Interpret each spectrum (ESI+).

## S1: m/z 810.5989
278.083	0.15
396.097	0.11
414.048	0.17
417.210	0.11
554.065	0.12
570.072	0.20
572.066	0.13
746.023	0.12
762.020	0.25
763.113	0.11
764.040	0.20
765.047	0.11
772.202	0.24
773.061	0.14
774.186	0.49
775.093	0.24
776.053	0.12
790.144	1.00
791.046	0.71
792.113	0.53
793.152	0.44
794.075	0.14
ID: Tentative composition C46H85NO8P+. Much of the strong signal is not assigned to this ion. Eluted at 6.3 min.

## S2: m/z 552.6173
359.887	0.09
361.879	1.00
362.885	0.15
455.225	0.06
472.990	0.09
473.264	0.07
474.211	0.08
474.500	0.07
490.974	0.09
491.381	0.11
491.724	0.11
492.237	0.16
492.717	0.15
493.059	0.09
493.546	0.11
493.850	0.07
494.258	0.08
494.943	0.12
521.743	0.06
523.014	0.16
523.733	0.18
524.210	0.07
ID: Likely inorganic or metal-containing ion. Estimated probability 0.65. Eluted at 18.4 min.

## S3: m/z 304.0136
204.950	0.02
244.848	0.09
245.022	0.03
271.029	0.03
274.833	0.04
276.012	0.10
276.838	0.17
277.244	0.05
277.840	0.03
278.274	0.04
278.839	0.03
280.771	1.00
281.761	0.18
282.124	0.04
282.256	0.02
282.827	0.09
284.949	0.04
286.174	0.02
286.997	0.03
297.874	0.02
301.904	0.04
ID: Likely inorganic or metal-containing ion. Estimated probability 0.65. Eluted at 18.7 min.

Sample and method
Sample origin: Fungi
Instrument: amaZon X
Preparation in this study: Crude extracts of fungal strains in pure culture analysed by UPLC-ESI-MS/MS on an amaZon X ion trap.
Material: crude extract of pure fungal culture
Setting: root endosphere isolate
Method: UPLC-ESI-MS/MS, amaZon X
Study: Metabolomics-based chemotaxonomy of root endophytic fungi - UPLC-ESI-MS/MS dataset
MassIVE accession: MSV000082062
